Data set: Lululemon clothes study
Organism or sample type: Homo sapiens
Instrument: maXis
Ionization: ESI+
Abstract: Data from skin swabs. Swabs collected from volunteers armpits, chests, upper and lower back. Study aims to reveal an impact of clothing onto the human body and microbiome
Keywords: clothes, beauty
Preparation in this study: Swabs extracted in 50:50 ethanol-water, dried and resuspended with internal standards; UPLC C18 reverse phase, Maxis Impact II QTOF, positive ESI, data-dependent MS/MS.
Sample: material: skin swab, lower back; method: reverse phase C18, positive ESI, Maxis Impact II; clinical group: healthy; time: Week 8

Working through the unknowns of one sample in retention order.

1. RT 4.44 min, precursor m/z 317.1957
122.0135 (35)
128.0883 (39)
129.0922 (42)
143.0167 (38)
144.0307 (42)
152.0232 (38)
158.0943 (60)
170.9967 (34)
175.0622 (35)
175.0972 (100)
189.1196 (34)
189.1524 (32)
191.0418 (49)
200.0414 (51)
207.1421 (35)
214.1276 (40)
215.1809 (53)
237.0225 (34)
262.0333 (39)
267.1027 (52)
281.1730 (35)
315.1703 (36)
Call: Neutral losses: 2 H2O to 281.1730. No formula scored well. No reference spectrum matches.

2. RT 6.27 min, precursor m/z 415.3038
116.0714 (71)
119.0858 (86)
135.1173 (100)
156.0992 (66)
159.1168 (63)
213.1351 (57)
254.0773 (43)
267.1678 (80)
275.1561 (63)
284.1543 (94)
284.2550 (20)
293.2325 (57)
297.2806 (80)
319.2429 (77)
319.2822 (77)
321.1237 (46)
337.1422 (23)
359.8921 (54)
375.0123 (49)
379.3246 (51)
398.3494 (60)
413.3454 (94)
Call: Neutral losses: HCl to 379.3246. Fragments with one fitting formula: 116.0714 C5H10NO2+. No formula scored well. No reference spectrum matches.

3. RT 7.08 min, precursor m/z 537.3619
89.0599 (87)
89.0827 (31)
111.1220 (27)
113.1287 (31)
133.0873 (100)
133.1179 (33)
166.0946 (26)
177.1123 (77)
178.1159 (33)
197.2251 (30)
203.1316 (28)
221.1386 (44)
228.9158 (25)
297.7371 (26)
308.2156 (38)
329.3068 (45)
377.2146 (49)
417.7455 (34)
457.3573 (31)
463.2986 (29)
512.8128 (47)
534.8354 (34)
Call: Fragments with one fitting formula: 89.0599 C4H9O2+. No formula scored well. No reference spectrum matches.

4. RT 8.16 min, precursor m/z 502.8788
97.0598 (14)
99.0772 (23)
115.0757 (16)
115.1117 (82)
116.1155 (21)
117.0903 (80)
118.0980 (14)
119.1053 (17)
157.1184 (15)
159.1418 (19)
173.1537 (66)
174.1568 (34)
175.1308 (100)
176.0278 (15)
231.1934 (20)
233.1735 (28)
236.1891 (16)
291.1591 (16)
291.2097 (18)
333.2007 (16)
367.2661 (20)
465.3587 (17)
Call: Fragments with one fitting formula: 119.1053 C6H15O2+, 118.0980 C4H12N3O+. No formula scored well. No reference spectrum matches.
